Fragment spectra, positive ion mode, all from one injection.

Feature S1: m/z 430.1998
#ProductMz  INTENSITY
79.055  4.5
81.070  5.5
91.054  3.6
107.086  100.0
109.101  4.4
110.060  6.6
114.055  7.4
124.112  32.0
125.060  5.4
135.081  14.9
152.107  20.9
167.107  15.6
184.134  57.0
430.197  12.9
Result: Composition C21H33ClNO6+; not identified further. This scan alone may not settle the call. Retention time: 538 s.
Peaks:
- 430.197 C21H33ClNO6+ (precursor)
- 184.134 C10H18NO2+
- 167.107 C10H15O2+
- 152.107 C9H14NO+
- 135.081 C9H11O+
- 125.060 C7H9O2+
- 109.101 C8H13+
- 107.086 C8H11+
- 81.070 C6H9+
- 79.055 C6H7+

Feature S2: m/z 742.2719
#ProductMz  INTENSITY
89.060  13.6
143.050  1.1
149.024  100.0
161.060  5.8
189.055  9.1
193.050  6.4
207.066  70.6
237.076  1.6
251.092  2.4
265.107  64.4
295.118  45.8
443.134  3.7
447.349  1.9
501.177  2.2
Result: Ranked ion formulas (unconfirmed): C37H44NO15+, score 0.64. Under C37H44NO15+: peaks explained: 295.118 C15H19O6+, 265.107 C14H17O5+, 207.066 C11H11O4+, 193.050 C10H9O4+, 189.055 C11H9O3+, 161.060 C10H9O2+, 149.024 C8H5O3+, 89.060 C4H9O2+. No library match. Retention time: 570 s.

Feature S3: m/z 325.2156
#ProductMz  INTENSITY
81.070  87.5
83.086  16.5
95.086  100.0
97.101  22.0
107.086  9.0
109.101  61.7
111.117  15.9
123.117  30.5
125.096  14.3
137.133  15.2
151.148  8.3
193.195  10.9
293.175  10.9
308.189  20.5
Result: Ranked ion formulas (unconfirmed): C22H29O2+, score 0.55; C14H33N2O4S+, score 0.30. Under C22H29O2+: assigned ions: 193.195 C14H25+, 151.148 C11H19+, 137.133 C10H17+, 125.096 C8H13O+, 123.117 C9H15+, 111.117 C8H15+, 109.101 C8H13+, 107.086 C8H11+, 97.101 C7H13+, 95.086 C7H11+, 83.086 C6H11+, 81.070 C6H9+. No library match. Retention time: 548 s.

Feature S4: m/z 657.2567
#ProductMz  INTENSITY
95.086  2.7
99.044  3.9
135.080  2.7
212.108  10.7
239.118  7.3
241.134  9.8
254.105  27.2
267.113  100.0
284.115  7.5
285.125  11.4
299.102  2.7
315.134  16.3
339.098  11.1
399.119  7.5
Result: Tentative composition C35H37N4O9+. Likely class: Tetrapyrroles and derivatives. Retention time: 524 s.
Peaks:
- 399.119 C20H19N2O7+
- 339.098 C18H15N2O5+
- 315.134 C17H19N2O4+
- 267.113 C16H15N2O2+
- 254.105 C15H14N2O2+•
- 241.134 C15H17N2O+
- 239.118 C15H15N2O+
- 212.108 C14H14NO+

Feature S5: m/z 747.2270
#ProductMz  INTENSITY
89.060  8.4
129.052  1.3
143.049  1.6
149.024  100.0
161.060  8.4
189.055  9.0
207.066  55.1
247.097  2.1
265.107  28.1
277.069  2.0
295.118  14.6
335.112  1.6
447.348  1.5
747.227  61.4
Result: Ranked ion formulas (unconfirmed): C37H40NaO15+, score 0.59; C34H44KO16+, score 0.08. The first would be C37H40O15 as [M+Na]+. Under C37H40NaO15+: fragments: 295.118 C15H19O6+, 265.107 C14H17O5+, 207.066 C11H11O4+, 189.055 C11H9O3+, 161.060 C10H9O2+, 149.024 C8H5O3+, 89.060 C4H9O2+. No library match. Retention time: 571 s.

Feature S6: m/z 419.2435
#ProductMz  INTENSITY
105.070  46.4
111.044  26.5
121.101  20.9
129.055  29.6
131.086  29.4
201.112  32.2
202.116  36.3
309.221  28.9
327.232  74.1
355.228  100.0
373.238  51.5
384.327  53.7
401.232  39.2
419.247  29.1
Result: Tentatively CC(C)C1=CC23CCC4C(C)(C(=O)O)CCCC4(C)C2CC1C(C(=O)O)C3C(=O)O or a related isomer (C24H34O6, [M+H]+). Retention time: 570 s.
Peaks:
- 419.247 C24H35O6+ (precursor)
- 401.232 C24H33O5+ (loss of H2O)
- 373.238 C23H33O4+ (loss of CH2O2)
- 355.228 C23H31O3+ (loss of CH2O2 + H2O)
- 327.232 C22H31O2+ (loss of C2H4O4)
- 309.221 C22H29O+
- 201.112 C10H17O4+
- 131.086 C10H11+
- 129.055 C6H9O3+
- 121.101 C9H13+
- 111.044 C6H7O2+
- 105.070 C8H9+
Ranked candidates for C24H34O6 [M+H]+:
- CC(C)C1=CC23CCC4C(C)(C(=O)O)CCCC4(C)C2CC1C(C(=O)O)C3C(=O)O (37%)
- CC(C)C1=CC23CCC4C(C)(C(=O)O)CCCC4(C)C2CC1C(OC=O)C3C(=O)O (8%)
- CC(C)C12C=C3C(CC4C(C)(C(=O)O)CCCC4(C)C3CC1)C(C(=O)O)C2C(=O)O (5%)
- other (50%)

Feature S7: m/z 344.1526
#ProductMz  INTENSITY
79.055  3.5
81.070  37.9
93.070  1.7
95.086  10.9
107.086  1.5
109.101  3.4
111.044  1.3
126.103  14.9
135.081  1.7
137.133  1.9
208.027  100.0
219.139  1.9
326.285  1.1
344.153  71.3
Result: Tentative composition C19H23ClN3O+. Retention time: 525 s.
Peaks:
- 344.153 C19H23ClN3O+ (precursor)
- 208.027 C9H7ClN3O+
- 126.103 C6H12N3+
- 95.086 C7H11+
- 81.070 C6H9+

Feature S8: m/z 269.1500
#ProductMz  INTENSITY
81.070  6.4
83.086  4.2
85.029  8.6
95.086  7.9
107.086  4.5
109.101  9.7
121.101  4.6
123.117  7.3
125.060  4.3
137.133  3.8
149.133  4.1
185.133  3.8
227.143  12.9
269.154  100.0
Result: By mass alone: 149.133 C11H17+, 137.133 C10H17+, 125.060 C7H9O2+, 123.117 C9H15+, 121.101 C9H13+, 109.101 C8H13+, 107.086 C8H11+, 95.086 C7H11+, 85.029 C4H5O2+, 83.086 C6H11+, 81.070 C6H9+. Formula: undetermined. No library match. Retention time: 630 s.

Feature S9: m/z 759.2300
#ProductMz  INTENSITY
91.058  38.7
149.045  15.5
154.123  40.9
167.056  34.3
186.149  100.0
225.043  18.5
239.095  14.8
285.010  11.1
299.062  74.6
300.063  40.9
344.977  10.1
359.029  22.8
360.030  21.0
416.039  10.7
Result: By mass alone: 154.123 C9H16NO+. Formula: undetermined. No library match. Retention time: 756 s.

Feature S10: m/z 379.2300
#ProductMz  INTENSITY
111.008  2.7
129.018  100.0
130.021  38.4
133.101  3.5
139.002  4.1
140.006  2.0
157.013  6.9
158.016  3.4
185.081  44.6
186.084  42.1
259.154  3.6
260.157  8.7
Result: By mass alone: 157.013 C6H5O5+, 129.018 C5H5O4+. Formula: undetermined. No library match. Retention time: 631 s.

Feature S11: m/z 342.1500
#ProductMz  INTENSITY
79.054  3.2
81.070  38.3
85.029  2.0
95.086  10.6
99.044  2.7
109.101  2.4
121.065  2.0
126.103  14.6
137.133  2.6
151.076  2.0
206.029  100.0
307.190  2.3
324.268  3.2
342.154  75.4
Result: By mass alone: 126.103 C6H12N3+, 95.086 C7H11+, 81.070 C6H9+. Formula: undetermined. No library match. Retention time: 525 s.

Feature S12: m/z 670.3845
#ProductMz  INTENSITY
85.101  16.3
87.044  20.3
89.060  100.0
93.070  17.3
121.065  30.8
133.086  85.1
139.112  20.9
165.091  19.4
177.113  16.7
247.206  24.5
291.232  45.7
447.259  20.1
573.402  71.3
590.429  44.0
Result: Tentatively CCCCCCCCCc1ccc(OCCOCCOCCOCCOCCOCCOCCOCCOS(=O)(=O)O)cc1 (C31H56O12S, [M+NH4]+). Retention time: 673 s.
Peaks:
- 573.402 C31H57O9+ (loss of H3NO3S)
- 447.259 C22H39O9+
- 291.232 C19H31O2+
- 247.206 C17H27O+
- 177.113 C8H17O4+
- 165.091 C10H13O2+
- 139.112 C9H15O+
- 133.086 C6H13O3+
- 121.065 C8H9O+
- 93.070 C7H9+
- 89.060 C4H9O2+
- 87.044 C4H7O2+
- 85.101 C6H13+
Ranked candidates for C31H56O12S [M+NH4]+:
- CCCCCCCCCc1ccc(OCCOCCOCCOCCOCCOCCOCCOCCOS(=O)(=O)O)cc1 (58%)
- other (42%)

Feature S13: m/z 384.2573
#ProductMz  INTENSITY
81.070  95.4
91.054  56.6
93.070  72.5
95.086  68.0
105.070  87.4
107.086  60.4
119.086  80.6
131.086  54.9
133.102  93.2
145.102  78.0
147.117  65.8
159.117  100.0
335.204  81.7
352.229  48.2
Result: Tentative composition C21H38NO3S+. Retention time: 535 s.
Peaks:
- 335.204 C20H31O2S+ (loss of CH7NO)
- 159.117 C12H15+
- 147.117 C11H15+
- 145.102 C11H13+
- 133.102 C10H13+
- 131.086 C10H11+
- 119.086 C9H11+
- 107.086 C8H11+
- 105.070 C8H9+
- 95.086 C7H11+
- 93.070 C7H9+
- 91.054 C7H7+
- 81.070 C6H9+

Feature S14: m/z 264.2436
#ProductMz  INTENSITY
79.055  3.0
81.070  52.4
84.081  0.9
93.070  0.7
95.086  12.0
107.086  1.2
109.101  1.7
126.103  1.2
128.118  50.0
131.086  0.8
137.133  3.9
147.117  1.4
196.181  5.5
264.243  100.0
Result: Losses from the precursor: C5H8 to 196.181. Ranked ion formulas (unconfirmed): C16H30N3+, score 0.88. Under C16H30N3+: peaks explained: 196.181 C11H22N3+, 137.133 C10H17+, 128.118 C6H14N3+, 95.086 C7H11+, 81.070 C6H9+, 79.055 C6H7+. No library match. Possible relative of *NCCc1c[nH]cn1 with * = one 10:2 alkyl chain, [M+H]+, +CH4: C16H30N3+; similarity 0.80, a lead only. Retention time: 534 s.

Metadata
Source given for the study: environmental samples
Mass spectrometer: Q Exactive
Sample: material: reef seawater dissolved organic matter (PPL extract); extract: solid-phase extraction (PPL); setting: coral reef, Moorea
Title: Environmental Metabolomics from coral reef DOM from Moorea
